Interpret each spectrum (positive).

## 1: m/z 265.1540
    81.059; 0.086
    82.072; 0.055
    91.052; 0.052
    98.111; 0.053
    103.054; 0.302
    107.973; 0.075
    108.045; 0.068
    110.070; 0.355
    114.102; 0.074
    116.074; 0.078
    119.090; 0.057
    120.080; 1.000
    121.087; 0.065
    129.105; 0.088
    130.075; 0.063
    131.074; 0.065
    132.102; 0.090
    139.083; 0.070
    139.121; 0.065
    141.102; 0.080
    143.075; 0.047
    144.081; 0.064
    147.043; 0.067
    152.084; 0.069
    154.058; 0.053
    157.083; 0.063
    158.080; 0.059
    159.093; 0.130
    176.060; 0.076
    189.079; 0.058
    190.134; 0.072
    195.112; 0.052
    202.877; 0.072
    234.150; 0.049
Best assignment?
Likely formula C14H20N2O3 ([M+H]+, ion C14H21N2O3+). tR 2.9 min.

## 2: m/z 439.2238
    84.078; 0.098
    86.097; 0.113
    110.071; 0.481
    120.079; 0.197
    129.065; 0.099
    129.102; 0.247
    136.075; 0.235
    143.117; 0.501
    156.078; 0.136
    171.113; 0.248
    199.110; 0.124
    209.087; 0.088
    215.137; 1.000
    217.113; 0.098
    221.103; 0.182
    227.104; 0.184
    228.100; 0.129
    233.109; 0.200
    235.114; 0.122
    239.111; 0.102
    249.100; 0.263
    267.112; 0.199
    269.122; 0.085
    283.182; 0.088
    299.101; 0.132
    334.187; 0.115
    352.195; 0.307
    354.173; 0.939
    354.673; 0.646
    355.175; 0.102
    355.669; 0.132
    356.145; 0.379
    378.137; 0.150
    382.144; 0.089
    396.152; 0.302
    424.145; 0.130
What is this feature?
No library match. No confident formula. Low-mass fragments fit 171.113 C8H15N2O2+, 110.071 C5H8N3+, 86.097 C5H12N+. Possible markers: 110.071 (histidine immonium). tR 2.9 min.

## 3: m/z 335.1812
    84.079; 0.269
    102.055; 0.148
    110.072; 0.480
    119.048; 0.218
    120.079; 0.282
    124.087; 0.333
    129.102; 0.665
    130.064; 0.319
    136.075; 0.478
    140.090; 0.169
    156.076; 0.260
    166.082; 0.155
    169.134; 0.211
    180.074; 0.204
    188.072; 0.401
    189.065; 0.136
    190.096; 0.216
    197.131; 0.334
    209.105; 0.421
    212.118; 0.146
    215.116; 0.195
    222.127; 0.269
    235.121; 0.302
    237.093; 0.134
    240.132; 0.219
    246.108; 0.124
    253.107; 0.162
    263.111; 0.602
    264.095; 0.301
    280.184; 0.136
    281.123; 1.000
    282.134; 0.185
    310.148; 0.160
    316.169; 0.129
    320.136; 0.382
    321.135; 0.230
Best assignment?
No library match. No confident formula. Low-mass fragments fit 129.102 C6H13N2O+, 124.087 C6H10N3+, 110.072 C5H8N3+, 102.055 C4H8NO2+. Possible markers: 110.072 (histidine immonium). tR 2.9 min.

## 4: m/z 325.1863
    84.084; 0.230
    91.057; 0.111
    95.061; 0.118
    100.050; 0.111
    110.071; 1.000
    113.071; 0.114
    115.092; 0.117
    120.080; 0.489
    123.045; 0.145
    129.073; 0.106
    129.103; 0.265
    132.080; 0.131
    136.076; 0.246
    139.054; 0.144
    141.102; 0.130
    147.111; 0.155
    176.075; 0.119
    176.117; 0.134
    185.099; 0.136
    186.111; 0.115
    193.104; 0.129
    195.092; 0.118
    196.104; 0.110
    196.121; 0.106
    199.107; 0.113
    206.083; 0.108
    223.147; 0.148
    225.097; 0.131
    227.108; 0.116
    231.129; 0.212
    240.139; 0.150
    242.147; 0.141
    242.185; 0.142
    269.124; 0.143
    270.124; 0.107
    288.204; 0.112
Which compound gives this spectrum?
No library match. No confident formula. Precursor loses C4H8 to 269.124. Low-mass fragments fit 141.102 C7H13N2O+, 136.076 C8H10NO+, 113.071 C5H9N2O+, 110.071 C5H8N3+, 100.050 C3H6N3O+. Possible markers: 136.076 (tyrosine immonium), 110.071 (histidine immonium). tR 2.9 min.

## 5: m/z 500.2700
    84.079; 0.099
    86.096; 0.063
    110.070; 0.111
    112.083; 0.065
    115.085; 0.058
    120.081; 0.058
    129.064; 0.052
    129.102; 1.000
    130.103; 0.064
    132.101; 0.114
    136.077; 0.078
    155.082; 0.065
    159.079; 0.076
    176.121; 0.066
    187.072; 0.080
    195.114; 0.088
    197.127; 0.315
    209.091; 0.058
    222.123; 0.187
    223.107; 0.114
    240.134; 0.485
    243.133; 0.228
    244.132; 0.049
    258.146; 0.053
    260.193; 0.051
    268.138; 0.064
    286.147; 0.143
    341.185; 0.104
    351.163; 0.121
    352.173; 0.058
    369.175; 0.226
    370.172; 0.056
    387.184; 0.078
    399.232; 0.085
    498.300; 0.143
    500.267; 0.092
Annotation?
Tentative composition C22H38N5O8+. tR 2.9 min.

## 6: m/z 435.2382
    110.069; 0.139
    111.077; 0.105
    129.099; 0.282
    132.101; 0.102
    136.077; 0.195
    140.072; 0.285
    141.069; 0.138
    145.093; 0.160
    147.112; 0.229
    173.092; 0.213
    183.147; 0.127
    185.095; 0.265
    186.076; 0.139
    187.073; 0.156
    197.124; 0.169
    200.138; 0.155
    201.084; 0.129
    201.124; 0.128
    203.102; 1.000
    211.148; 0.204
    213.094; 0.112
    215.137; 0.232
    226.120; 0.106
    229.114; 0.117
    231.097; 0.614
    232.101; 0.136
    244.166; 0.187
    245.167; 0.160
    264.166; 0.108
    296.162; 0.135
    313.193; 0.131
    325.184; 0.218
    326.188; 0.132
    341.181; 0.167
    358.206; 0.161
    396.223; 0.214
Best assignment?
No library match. No confident formula. Low-mass fragments fit 173.092 C7H13N2O3+. tR 2.8 min.

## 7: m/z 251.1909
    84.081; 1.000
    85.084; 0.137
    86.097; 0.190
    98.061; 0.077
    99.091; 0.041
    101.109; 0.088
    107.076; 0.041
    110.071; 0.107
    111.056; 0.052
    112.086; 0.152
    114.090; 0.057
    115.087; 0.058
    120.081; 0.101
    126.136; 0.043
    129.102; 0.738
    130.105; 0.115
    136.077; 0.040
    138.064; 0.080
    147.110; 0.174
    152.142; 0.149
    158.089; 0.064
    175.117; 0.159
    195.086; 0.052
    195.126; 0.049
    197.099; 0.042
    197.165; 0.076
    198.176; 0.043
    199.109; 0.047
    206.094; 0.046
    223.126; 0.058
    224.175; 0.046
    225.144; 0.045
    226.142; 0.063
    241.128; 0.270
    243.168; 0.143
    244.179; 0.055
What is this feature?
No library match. No confident formula. Low-mass fragments fit 86.097 C5H12N+. Possible markers: 86.097 (leucine or isoleucine immonium). tR 2.8 min.

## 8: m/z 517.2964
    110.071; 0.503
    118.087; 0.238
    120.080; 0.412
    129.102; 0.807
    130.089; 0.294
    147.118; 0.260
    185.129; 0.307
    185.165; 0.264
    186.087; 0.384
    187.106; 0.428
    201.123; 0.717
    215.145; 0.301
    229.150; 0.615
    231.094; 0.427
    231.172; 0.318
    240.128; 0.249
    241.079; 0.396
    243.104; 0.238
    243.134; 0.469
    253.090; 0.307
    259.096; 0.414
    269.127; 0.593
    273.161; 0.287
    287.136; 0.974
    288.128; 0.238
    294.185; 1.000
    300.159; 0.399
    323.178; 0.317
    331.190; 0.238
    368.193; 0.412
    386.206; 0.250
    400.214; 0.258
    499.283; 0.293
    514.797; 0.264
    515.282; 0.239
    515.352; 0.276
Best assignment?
Tentative composition C22H41N6O8+. A better scan would help confirm this. tR 2.9 min.

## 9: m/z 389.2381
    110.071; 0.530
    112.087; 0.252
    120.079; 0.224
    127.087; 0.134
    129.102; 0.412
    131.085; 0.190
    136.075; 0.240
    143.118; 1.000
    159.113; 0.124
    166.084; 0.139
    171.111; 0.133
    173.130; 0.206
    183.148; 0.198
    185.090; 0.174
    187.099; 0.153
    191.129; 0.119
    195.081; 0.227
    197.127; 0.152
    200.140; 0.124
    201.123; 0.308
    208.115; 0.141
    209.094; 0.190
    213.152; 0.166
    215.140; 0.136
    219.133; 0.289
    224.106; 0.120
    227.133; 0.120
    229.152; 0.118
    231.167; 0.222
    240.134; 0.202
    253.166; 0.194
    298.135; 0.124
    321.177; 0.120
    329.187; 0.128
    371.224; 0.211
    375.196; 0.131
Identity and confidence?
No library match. No confident formula. Precursor loses C5H8 to 321.177. Low-mass fragments fit 143.118 C7H15N2O+, 131.085 C10H11+, 129.102 C6H13N2O+, 112.087 C5H10N3+, 110.071 C5H8N3+. Possible markers: 110.071 (histidine immonium). tR 2.9 min.

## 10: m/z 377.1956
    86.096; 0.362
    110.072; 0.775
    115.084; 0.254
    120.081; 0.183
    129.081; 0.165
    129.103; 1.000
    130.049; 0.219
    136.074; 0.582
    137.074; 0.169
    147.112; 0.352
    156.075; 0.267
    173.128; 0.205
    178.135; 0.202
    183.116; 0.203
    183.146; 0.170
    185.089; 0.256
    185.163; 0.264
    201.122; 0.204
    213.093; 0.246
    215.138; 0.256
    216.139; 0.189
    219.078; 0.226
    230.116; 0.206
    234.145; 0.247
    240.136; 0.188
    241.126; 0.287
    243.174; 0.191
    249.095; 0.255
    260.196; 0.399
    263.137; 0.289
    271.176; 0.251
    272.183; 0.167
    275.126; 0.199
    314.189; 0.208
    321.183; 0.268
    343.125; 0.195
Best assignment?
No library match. Formula candidates: C14H29N6O4S+ 0.14. Low-mass fragments fit 173.128 C8H17N2O2+, 147.112 C6H15N2O2+, 130.049 C5H8NO3+, 129.103 C6H13N2O+, 86.096 C5H12N+. Possible markers: 86.096 (leucine or isoleucine immonium). tR 2.9 min.

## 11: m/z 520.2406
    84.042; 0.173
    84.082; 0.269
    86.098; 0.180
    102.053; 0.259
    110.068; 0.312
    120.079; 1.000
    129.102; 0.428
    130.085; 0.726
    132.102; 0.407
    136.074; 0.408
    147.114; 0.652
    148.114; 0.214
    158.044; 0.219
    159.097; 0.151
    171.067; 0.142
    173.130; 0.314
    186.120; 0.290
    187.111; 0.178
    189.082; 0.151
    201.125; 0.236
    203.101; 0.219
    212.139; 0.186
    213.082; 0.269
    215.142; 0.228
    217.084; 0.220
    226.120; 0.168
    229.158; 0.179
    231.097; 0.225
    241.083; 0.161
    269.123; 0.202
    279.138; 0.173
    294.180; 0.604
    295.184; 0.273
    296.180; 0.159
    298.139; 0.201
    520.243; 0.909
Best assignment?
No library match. No confident formula. Low-mass fragments fit 132.102 C6H14NO2+, 129.102 C6H13N2O+. tR 2.9 min.

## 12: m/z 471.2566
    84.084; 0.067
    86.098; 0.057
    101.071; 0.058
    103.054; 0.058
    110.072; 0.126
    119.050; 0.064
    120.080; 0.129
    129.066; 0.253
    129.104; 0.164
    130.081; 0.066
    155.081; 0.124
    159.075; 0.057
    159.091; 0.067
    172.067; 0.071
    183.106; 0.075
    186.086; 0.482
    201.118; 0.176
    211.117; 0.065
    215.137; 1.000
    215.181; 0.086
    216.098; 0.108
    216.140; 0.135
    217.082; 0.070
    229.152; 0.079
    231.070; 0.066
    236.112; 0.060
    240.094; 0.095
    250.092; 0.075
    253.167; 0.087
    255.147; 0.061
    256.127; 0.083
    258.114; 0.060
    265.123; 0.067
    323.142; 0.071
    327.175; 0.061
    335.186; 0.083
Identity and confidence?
Tentative composition C20H35N6O7+. A better scan would help confirm this. tR 2.8 min.

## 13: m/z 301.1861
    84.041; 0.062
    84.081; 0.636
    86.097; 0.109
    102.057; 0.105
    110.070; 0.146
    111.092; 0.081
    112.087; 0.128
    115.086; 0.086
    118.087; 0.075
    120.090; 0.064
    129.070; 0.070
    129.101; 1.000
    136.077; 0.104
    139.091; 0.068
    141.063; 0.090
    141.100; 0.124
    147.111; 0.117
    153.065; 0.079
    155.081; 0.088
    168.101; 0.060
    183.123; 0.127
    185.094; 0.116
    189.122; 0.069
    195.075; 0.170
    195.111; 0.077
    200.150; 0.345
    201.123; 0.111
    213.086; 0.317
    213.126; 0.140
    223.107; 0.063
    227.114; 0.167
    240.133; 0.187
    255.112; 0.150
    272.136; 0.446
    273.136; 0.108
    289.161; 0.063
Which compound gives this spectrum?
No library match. No confident formula. Low-mass fragments fit 155.081 C7H11N2O2+, 115.086 C5H11N2O+, 112.087 C5H10N3+, 86.097 C5H12N+, 84.081 C5H10N+. Possible markers: 84.081 (lysine or pipecolate immonium). tR 2.8 min.

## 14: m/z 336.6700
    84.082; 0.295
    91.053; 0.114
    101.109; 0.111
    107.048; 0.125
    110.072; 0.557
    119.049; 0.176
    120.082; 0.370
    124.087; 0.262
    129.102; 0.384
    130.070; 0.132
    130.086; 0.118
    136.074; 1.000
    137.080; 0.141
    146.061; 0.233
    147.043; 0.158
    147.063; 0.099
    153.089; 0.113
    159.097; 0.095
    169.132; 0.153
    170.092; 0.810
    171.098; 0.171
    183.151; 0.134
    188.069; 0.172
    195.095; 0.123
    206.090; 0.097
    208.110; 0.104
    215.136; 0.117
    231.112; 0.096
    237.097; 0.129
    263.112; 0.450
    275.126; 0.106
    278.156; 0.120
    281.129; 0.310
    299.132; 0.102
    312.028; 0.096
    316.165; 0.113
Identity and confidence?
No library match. No confident formula. Low-mass fragments fit 130.086 C6H12NO2+, 124.087 C6H10N3+, 110.072 C5H8N3+. Possible markers: 110.072 (histidine immonium). tR 2.9 min.

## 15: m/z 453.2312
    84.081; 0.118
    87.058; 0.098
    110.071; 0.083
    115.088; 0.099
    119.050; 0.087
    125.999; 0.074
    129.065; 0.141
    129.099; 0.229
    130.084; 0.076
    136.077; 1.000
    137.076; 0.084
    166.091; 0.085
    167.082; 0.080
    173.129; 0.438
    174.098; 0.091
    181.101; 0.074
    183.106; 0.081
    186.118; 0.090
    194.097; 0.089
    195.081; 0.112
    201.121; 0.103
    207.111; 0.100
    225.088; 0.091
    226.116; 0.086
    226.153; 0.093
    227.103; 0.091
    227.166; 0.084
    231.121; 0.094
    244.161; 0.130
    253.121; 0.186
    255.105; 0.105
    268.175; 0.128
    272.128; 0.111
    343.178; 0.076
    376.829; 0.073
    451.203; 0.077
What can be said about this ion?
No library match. No confident formula. Low-mass fragments fit 167.082 C8H11N2O2+, 129.065 C5H9N2O2+, 110.071 C5H8N3+. tR 2.8 min.

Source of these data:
Species: Homo sapiens
Instrument: maXis
Preparation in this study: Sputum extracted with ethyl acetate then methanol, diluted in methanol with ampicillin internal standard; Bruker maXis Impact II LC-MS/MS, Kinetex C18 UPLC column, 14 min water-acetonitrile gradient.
Sample: method: Bruker maXis Impact II, C18 reversed-phase LC-MS/MS; clinical group: cystic fibrosis; material: sputum; extract: ethyl acetate and methanol
Dataset: Longitudinal CF Sputum Samples
Keywords: Cystic Fibrosis
